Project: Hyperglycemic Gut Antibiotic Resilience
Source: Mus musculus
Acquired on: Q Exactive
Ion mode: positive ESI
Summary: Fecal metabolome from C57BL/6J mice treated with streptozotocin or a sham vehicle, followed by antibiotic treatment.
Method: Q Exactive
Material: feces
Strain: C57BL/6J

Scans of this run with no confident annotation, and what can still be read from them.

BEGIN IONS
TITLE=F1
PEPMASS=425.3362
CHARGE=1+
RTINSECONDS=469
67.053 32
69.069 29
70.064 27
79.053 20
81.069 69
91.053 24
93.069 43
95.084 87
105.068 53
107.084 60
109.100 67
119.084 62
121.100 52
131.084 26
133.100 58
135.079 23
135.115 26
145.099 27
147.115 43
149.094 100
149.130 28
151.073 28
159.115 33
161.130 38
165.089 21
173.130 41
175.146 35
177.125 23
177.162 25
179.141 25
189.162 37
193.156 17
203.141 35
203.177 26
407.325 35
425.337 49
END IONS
Neutral losses: H2O to 407.325. No confident formula. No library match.

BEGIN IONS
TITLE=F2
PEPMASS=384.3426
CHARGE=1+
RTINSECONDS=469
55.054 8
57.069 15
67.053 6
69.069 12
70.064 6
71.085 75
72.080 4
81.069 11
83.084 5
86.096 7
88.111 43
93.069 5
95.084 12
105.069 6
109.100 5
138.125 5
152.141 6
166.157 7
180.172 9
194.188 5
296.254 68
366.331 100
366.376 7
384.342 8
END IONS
Neutral losses: H2O to 366.331. Small ions: 57.069 C4H9+, 55.054 C4H7+. No confident formula. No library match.

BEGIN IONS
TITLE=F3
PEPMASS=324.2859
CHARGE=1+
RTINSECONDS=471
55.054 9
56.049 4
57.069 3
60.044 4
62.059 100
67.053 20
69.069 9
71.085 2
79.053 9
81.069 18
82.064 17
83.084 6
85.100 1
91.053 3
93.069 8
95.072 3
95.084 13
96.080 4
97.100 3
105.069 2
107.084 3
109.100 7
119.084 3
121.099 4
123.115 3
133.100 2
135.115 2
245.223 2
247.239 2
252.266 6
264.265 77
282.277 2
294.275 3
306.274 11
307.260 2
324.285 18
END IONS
Neutral losses: H2O to 306.274, C2H4O2 to 264.265. Small ions: 62.059 C2H8NO+, 55.054 C4H7+. No confident formula. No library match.

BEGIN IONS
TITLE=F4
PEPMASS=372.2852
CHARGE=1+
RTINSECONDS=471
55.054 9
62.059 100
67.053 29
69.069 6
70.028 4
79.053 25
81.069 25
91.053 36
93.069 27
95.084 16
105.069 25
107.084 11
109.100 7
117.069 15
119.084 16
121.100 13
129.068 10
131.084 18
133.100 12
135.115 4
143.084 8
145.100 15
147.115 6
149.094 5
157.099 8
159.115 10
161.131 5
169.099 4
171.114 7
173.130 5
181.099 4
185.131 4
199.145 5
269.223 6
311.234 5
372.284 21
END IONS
Small ions: 62.059 C2H8NO+, 55.054 C4H7+. No confident formula. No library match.

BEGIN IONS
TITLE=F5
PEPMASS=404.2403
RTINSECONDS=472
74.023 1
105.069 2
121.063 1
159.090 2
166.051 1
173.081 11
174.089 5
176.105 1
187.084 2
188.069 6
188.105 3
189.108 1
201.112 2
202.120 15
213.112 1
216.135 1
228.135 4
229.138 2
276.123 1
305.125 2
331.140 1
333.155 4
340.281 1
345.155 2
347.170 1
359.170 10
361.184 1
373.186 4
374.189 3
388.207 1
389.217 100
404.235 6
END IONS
Formula candidates: C18H34N3O7+ 0.14. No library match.

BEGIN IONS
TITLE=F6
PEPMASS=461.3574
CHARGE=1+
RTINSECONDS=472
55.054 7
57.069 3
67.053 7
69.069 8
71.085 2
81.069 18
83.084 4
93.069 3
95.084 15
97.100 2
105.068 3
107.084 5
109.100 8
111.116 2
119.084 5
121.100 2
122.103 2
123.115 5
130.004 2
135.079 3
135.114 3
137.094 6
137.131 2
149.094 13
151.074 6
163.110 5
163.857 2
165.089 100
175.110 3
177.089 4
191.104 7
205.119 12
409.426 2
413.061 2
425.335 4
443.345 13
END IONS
Neutral losses: H2O to 443.345. Small ions: 55.054 C4H7+. No confident formula. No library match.

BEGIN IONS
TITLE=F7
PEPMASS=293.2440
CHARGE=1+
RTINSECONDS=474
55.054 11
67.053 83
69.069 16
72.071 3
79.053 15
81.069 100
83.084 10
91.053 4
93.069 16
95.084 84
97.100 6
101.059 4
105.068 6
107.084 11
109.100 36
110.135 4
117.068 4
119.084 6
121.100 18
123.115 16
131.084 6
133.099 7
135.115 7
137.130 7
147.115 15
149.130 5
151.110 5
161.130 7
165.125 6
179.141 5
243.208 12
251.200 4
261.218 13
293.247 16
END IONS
Neutral losses: CH4O to 261.218. Small ions: 55.054 C4H7+. No confident formula. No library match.

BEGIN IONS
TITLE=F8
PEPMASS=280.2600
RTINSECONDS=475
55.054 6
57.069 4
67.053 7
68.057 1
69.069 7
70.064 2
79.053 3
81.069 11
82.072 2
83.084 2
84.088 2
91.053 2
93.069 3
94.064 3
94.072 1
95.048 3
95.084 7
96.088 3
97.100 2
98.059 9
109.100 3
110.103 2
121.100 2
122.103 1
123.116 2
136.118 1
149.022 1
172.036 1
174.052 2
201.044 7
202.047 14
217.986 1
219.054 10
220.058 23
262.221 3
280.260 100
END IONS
Small ions: 57.069 C4H9+, 55.054 C4H7+. No confident formula. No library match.

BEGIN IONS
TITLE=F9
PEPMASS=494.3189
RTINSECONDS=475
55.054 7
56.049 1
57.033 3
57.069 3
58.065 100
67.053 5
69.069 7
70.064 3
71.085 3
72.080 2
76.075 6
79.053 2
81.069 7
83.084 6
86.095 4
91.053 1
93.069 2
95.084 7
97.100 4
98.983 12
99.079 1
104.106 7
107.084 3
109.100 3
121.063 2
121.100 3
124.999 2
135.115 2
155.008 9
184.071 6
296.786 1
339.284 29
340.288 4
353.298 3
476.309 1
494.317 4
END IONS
Small ions: 58.065 C3H8N+, 55.054 C4H7+. No confident formula. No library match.

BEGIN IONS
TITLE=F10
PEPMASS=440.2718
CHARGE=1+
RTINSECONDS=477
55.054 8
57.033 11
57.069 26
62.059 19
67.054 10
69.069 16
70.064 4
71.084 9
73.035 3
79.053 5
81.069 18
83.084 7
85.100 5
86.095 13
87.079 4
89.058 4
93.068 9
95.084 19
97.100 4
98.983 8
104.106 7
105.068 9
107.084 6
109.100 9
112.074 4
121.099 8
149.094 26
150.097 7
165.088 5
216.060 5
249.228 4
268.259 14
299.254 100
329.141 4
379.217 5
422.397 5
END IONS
Small ions: 57.069 C4H9+, 57.033 C3H5O+, 55.054 C4H7+. No confident formula. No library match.

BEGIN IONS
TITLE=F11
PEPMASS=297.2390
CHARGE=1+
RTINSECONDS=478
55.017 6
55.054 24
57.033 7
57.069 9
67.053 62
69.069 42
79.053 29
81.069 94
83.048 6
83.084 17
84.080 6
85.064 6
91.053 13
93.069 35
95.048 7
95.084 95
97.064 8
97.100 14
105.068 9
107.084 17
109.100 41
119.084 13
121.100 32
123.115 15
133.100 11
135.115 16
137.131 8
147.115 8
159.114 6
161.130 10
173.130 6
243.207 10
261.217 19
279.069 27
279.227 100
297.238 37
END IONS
Neutral losses: H2O to 279.227, 2 H2O to 261.217. Small ions: 57.069 C4H9+, 57.033 C3H5O+, 55.054 C4H7+, 55.017 C3H3O+. No confident formula. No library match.

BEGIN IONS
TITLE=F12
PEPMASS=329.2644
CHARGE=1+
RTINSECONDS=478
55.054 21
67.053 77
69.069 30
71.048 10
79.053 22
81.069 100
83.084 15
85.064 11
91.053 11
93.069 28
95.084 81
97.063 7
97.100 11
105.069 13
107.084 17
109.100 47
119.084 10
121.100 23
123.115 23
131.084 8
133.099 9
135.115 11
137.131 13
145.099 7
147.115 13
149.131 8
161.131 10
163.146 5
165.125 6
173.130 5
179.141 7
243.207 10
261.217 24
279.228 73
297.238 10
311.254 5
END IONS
Neutral losses: CH4O to 297.238. Small ions: 55.054 C4H7+. No confident formula. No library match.

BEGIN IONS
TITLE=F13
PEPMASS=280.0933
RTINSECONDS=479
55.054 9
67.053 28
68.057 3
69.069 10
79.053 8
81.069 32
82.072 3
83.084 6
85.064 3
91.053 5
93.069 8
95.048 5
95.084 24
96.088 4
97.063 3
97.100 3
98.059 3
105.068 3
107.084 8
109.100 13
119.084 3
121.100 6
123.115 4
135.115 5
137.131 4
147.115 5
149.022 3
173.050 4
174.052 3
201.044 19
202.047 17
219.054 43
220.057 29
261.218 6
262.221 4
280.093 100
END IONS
Ion formula probably C8H20NNaO6P+. This spectrum alone may not be enough to confirm it.

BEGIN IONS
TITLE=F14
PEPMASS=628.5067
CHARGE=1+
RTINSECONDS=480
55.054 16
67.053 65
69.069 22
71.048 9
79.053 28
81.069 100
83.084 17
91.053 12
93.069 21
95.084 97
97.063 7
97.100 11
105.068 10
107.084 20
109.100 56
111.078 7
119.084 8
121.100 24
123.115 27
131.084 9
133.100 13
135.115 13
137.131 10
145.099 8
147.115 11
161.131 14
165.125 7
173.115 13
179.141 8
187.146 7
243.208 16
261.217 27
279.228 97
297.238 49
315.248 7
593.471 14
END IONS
Small ions: 55.054 C4H7+. No confident formula. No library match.

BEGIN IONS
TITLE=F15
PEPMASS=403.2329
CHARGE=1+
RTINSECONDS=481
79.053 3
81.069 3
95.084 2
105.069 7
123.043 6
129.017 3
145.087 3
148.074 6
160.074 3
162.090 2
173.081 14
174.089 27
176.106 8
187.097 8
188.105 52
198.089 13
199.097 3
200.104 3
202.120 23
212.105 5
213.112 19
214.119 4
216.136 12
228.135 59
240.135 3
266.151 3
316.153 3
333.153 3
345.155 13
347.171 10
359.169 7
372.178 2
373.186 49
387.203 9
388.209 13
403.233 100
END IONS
Neutral losses: C4H8 to 347.171. Formula candidates: C20H35O8+ 0.42. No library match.

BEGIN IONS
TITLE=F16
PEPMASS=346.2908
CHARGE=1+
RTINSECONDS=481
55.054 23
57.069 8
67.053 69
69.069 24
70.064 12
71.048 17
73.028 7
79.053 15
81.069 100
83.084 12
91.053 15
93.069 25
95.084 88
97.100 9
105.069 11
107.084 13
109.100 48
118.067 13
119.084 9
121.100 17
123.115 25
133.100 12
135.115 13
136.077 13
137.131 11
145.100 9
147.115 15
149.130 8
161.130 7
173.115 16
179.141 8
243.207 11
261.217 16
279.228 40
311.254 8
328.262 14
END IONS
Small ions: 57.069 C4H9+, 55.054 C4H7+. No confident formula. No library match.
